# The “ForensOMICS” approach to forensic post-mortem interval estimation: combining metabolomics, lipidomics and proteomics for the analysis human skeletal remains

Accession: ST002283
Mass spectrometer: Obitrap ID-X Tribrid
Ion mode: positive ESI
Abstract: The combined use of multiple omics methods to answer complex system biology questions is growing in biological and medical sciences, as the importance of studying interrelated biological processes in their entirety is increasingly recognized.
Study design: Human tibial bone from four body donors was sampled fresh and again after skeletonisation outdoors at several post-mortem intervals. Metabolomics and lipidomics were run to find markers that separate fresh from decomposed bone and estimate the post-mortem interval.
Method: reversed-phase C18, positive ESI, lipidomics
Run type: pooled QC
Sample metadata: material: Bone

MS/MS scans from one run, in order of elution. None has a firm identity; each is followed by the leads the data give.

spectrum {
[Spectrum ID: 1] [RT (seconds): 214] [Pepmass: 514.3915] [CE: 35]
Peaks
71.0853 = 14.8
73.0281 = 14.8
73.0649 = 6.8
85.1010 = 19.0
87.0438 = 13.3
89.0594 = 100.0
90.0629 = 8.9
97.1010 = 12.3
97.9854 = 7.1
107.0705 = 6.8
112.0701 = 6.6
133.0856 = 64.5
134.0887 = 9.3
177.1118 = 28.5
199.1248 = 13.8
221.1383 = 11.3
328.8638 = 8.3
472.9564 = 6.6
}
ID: Fragments with one fitting formula: 107.0705 C4H11O3+, 97.1010 C7H13+, 89.0594 C4H9O2+, 87.0438 C4H7O2+, 85.1010 C6H13+, 73.0649 C4H9O+, 73.0281 C3H5O2+, 71.0853 C5H11+. No confident formula. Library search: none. The spectrum may be mixed.

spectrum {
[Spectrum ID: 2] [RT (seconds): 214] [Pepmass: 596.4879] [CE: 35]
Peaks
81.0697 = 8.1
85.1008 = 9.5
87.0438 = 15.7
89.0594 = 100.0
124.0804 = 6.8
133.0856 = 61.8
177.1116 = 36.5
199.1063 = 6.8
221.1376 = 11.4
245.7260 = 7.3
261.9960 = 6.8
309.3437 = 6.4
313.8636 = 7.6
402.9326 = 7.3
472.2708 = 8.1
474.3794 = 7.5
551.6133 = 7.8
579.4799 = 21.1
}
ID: Ion formula probably C35H66NO6+. This spectrum alone may not be enough to confirm it.
Peaks: 474.3794 = C26H52NO6+; 87.0438 = C4H7O2+; 85.1008 = C6H13+; 81.0697 = C6H9+

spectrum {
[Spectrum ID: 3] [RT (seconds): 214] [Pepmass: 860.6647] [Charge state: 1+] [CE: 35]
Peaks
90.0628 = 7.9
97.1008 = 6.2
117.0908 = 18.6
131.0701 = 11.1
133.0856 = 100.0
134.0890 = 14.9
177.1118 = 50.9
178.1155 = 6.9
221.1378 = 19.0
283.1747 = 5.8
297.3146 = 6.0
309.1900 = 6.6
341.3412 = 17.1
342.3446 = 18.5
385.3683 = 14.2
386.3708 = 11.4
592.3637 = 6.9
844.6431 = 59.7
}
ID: Tentatively CCCCCCCCCCCCCCCCCCOCCOCCOCCOCCOCCOCCOCCOCCOCCOCCOCCOCCOCCO or a related isomer (C44H90O14, [M+NH4]+).
Candidates for C44H90O14 [M+NH4]+, with the chance of each: CCCCCCCCCCCCCCCCCCOCCOCCOCCOCCOCCOCCOCCOCCOCCOCCOCCOCCOCCO, p=0.55; something else, p=0.45
Peaks: 385.3683 = C24H49O3+; 341.3412 = C22H45O2+; 309.1900 = C14H29O7+; 297.3146 = C20H41O+; 283.1747 = C12H27O7+; 221.1378 = C10H21O5+; 131.0701 = C6H11O3+; 117.0908 = C6H13O2+; 97.1008 = C7H13+

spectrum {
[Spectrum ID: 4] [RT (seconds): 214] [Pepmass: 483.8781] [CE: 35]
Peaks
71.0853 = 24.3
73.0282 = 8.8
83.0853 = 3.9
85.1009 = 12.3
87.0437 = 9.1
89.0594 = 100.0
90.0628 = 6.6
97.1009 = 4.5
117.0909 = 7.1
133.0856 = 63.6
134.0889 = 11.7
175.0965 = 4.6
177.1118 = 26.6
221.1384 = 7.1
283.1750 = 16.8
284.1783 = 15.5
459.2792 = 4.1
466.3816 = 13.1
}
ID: Fragments with one fitting formula: 117.0909 C6H13O2+, 89.0594 C4H9O2+, 87.0437 C4H7O2+, 85.1009 C6H13+, 73.0282 C3H5O2+, 71.0853 C5H11+. No confident formula. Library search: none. The spectrum may be mixed.

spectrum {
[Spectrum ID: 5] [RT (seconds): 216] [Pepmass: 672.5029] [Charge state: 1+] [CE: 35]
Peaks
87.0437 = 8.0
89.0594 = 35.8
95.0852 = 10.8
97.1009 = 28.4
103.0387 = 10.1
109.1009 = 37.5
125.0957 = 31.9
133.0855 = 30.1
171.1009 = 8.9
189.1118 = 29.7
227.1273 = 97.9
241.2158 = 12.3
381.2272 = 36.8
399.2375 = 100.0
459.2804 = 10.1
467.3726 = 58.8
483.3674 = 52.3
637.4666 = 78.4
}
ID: Ion formula probably C37H70NO9+.
Peaks: 637.4666 = C37H65O8+ loss of H2O + NH3; 483.3674 = C28H51O6+; 467.3726 = C28H51O5+; 459.2804 = C23H41NO8+•; 399.2375 = C21H35O7+; 241.2158 = C15H29O2+; 227.1273 = C12H19O4+; 189.1118 = C9H17O4+; 171.1009 = C9H15O3+; 125.0957 = C8H13O+; 109.1009 = C8H13+; 103.0387 = C4H7O3+; 97.1009 = C7H13+; 95.0852 = C7H11+; 87.0437 = C4H7O2+

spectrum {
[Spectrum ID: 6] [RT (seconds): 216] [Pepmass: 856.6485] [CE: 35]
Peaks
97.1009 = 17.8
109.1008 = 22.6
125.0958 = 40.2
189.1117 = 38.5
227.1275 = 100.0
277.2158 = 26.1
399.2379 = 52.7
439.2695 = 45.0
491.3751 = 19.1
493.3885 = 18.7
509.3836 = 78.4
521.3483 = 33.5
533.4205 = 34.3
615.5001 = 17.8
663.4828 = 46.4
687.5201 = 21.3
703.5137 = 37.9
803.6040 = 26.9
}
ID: Ion formula probably C48H90NO11+.
Peaks: 803.6040 = C48H83O9+ loss of 2 H2O + NH3; 533.4205 = C33H57O5+; 509.3836 = C30H53O6+; 493.3885 = C30H53O5+; 439.2695 = C24H39O7+; 399.2379 = C21H35O7+; 277.2158 = C18H29O2+; 227.1275 = C12H19O4+; 189.1117 = C9H17O4+; 125.0958 = C8H13O+; 109.1008 = C8H13+; 97.1009 = C7H13+

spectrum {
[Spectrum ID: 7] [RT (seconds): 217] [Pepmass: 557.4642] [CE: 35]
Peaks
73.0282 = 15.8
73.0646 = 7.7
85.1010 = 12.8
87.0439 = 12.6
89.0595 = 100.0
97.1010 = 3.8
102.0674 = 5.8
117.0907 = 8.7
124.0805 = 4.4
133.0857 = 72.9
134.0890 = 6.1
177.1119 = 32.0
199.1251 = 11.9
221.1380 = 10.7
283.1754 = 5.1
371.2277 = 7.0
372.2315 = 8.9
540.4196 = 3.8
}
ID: Fragments with one fitting formula: 117.0907 C6H13O2+, 89.0595 C4H9O2+, 87.0439 C4H7O2+, 85.1010 C6H13+, 73.0646 C4H9O+, 73.0282 C3H5O2+. No confident formula. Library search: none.

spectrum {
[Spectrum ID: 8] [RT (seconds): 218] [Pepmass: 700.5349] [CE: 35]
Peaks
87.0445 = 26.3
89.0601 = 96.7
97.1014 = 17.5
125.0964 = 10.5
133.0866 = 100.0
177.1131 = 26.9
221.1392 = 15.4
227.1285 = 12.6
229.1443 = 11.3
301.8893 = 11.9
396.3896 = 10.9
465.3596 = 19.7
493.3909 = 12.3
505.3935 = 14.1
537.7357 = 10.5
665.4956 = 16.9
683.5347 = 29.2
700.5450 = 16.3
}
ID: Mass differences fit H2O + NH3 to 665.4956. Fragments with one fitting formula: 125.0964 C8H13O+, 97.1014 C7H13+, 89.0601 C4H9O2+, 87.0445 C4H7O2+. No confident formula. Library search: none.

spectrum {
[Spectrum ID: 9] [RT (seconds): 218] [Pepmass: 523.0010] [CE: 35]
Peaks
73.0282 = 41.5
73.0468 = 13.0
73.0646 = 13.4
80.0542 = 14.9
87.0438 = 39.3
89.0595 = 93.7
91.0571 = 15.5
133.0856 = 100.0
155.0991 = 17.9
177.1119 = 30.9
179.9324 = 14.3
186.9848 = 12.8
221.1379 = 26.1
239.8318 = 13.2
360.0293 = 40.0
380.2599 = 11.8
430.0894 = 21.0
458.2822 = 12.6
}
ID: Fragments with one fitting formula: 89.0595 C4H9O2+, 87.0438 C4H7O2+, 73.0646 C4H9O+, 73.0282 C3H5O2+. No confident formula. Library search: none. The spectrum may be mixed.

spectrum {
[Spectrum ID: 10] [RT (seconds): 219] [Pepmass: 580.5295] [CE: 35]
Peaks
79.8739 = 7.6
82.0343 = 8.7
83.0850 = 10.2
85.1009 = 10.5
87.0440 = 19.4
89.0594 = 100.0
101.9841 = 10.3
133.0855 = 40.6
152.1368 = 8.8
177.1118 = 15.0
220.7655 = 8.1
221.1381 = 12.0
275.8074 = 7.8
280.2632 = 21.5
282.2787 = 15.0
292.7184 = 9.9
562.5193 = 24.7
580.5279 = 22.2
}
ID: Ion formula probably C36H70NO4+. This spectrum alone may not be enough to confirm it.
Peaks: 580.5279 = C36H70NO4+ (precursor); 562.5193 = C36H68NO3+ loss of H2O; 282.2787 = C18H36NO+; 280.2632 = C18H34NO+; 87.0440 = C4H7O2+; 85.1009 = C6H13+; 83.0850 = C6H11+

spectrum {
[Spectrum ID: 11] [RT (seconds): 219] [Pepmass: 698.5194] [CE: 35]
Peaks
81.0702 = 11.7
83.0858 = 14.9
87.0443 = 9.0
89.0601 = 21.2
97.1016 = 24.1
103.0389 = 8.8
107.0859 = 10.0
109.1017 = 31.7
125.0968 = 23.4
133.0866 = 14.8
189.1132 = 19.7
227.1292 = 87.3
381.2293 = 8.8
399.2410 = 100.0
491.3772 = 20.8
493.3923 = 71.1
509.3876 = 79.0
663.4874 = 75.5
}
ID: Ion formula probably C39H72NO9+.

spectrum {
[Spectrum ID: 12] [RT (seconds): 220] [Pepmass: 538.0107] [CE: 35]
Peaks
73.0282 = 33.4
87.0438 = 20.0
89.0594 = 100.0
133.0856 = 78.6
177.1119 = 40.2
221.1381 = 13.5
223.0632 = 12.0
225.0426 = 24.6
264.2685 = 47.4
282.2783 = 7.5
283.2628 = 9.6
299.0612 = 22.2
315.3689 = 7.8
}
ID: Fragments with one fitting formula: 89.0594 C4H9O2+, 87.0438 C4H7O2+, 73.0282 C3H5O2+. No confident formula. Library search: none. The spectrum may be mixed.

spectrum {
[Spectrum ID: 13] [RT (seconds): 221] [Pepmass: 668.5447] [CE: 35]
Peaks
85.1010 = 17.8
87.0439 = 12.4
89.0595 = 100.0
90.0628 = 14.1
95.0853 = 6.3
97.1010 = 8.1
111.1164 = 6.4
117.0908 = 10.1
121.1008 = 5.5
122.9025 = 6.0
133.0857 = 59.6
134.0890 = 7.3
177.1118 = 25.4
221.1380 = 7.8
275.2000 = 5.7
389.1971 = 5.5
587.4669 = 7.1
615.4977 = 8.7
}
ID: Ion formula probably C39H74NO7+. The spectrum may be mixed.
Peaks: 615.4977 = C39H67O5+ loss of 2 H2O + NH3; 587.4669 = C37H63O5+ loss of C2H11NO2; 275.2000 = C18H27O2+; 121.1008 = C9H13+; 117.0908 = C6H13O2+; 111.1164 = C8H15+; 97.1010 = C7H13+; 95.0853 = C7H11+; 87.0439 = C4H7O2+; 85.1010 = C6H13+

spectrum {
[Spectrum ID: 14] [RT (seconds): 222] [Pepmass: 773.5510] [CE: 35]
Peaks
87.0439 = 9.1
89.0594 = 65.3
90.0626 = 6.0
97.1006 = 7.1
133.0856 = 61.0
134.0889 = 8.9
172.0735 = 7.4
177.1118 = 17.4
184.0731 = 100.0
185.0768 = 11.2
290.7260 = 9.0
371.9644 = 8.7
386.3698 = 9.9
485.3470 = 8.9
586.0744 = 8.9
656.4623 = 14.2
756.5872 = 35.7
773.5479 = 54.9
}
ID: Likely the lipid PC 34:3;O (C42H78NO9P, [M+H]+). What was isolated is the M+1 isotope of that ion. The spectrum may be mixed.

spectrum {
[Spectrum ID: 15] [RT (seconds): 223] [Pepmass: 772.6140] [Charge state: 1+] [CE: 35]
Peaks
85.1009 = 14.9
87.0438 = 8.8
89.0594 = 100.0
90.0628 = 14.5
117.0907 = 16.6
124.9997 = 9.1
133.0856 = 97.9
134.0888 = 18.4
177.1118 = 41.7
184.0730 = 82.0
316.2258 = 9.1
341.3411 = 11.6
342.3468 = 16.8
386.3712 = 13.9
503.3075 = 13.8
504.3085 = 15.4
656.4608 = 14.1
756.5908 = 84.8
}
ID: Fragments with one fitting formula: 117.0907 C6H13O2+, 89.0594 C4H9O2+, 87.0438 C4H7O2+, 85.1009 C6H13+. No confident formula. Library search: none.

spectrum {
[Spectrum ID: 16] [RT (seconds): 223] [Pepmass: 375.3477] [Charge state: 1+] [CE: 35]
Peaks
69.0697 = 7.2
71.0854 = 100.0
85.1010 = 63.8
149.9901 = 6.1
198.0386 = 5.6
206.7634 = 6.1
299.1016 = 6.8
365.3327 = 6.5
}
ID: Ion formula probably C22H47O4+. This scan alone may not settle the call.
Peaks: 85.1010 = C6H13+; 71.0854 = C5H11+; 69.0697 = C5H9+

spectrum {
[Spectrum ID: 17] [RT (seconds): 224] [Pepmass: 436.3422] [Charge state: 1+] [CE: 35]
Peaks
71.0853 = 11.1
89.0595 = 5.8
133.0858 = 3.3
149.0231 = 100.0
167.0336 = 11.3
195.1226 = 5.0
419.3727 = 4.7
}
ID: Ion C26H46NO4+, likely [M+NH4]+ of C26H42O4; structure open. Class: Benzene and substituted derivatives.
Candidates for C26H42O4 [M+NH4]+, with the chance of each: Dinonyl phthalate, CCCCCCCCCOC(=O)c1ccccc1C(=O)OCCCCCCCCC, p=0.10; dinonan-2-yl benzene-1,3-dicarboxylate, CCCCCCCC(C)OC(=O)c1cccc(C(=O)OC(C)CCCCCCC)c1, p=0.03; Di(2,6-dimethyl-4-heptyl) phthalate, CC(C)CC(CC(C)C)OC(=O)c1ccccc1C(=O)OC(CC(C)C)CC(C)C, p=0.03; something else, p=0.84
Peaks: 167.0336 = C8H7O4+; 149.0231 = C8H5O3+; 71.0853 = C5H11+

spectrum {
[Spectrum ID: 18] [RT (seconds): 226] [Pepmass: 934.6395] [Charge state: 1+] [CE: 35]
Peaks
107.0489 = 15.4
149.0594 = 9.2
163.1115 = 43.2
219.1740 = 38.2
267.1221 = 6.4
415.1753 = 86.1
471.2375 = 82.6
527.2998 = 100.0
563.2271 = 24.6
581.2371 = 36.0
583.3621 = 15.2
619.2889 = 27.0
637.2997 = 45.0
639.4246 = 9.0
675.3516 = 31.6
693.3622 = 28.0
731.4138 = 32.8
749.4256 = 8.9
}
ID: Tentatively CC(C)(C)c1cc(CCC(=O)OCC(CO)(COC(=O)CCc2cc(C(C)(C)C)c(O)c(C(C)(C)C)c2)COC(=O)CCc2cc(C(C)(C)C)c(O)c(C(C)(C)C)c2)cc(C(C)(C)C)c1O or a related isomer (C56H84O10, [M+NH4]+).
Candidates for C56H84O10 [M+NH4]+, with the chance of each: CC(C)(C)c1cc(CCC(=O)OCC(CO)(COC(=O)CCc2cc(C(C)(C)C)c(O)c(C(C)(C)C)c2)COC(=O)CCc2cc(C(C)(C)C)c(O)c(C(C)(C)C)c2)cc(C(C)(C)C)c1O, p=0.40; something else, p=0.60
Peaks: 749.4256 = C44H61O10+; 693.3622 = C40H53O10+; 639.4246 = C39H59O7+; 637.2997 = C36H45O10+; 583.3621 = C35H51O7+; 581.2371 = C32H37O10+; 527.2998 = C31H43O7+; 471.2375 = C27H35O7+; 415.1753 = C23H27O7+; 267.1221 = C14H19O5+; 219.1740 = C15H23O+; 163.1115 = C11H15O+; 149.0594 = C9H9O2+; 107.0489 = C7H7O+

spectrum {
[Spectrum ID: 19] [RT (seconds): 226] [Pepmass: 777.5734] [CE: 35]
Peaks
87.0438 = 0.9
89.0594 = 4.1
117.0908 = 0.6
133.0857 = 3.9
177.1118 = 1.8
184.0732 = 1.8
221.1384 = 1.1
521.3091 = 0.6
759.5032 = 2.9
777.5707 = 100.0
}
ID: Fragments with one fitting formula: 117.0908 C6H13O2+, 89.0594 C4H9O2+, 87.0438 C4H7O2+. No confident formula. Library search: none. The spectrum may be mixed.

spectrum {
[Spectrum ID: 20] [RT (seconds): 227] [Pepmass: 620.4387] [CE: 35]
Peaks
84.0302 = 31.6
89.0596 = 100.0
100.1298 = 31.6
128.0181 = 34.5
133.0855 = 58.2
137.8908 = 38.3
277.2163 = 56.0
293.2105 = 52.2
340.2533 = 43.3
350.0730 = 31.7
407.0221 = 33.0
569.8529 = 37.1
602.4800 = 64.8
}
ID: Ion formula C32H62NO10+; adduct and structure open. This scan alone may not settle the call. The spectrum may be mixed.

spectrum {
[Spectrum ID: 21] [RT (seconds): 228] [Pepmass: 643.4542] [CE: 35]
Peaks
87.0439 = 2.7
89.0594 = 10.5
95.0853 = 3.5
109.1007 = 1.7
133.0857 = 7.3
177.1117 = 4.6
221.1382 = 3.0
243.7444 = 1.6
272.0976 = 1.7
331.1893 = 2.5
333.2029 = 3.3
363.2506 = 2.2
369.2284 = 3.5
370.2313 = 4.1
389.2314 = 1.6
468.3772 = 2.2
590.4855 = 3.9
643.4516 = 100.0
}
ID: Ion formula probably C37H64NaO7+. Another ion of the same compound would help confirm this. The spectrum may be mixed.
Peaks: 643.4516 = C37H64NaO7+ (precursor); 389.2314 = C23H33O5+; 333.2029 = C18H30NaO4+; 331.1893 = C20H27O4+; 109.1007 = C8H13+; 95.0853 = C7H11+; 87.0439 = C4H7O2+

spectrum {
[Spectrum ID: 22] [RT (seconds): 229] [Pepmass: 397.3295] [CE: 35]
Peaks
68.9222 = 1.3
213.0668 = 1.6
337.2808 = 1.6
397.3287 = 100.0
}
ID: Ion formula probably C22H46NaO4+. Another ion of the same compound would help confirm this.

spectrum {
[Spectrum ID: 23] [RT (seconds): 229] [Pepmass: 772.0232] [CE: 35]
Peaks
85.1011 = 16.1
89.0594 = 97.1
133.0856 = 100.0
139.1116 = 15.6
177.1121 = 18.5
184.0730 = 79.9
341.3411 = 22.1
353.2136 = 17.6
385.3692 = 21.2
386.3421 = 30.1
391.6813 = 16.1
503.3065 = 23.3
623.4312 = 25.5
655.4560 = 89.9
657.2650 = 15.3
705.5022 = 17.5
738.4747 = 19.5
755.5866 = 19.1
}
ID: Fragments with one fitting formula: 139.1116 C9H15O+, 89.0594 C4H9O2+, 85.1011 C6H13+. No confident formula. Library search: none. The spectrum may be mixed.

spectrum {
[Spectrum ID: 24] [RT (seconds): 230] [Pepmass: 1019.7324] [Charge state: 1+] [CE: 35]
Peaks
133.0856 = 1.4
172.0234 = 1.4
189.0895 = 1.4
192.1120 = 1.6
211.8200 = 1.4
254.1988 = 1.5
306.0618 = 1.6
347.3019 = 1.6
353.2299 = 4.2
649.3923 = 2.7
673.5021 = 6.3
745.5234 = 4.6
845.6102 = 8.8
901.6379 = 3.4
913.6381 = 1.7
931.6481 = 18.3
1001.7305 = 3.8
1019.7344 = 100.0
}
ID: Ion formula probably C58H105N2O8P2+. Another ion of the same compound would help confirm this.

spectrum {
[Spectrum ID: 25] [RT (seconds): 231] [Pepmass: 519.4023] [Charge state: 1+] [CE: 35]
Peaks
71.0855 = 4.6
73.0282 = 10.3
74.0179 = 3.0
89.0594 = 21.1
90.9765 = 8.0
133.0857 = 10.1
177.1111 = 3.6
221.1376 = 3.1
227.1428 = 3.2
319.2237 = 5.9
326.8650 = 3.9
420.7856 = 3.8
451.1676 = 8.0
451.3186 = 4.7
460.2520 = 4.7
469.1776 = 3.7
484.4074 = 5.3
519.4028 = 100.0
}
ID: Fragments with one fitting formula: 89.0594 C4H9O2+, 73.0282 C3H5O2+, 71.0855 C5H11+. No confident formula. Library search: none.
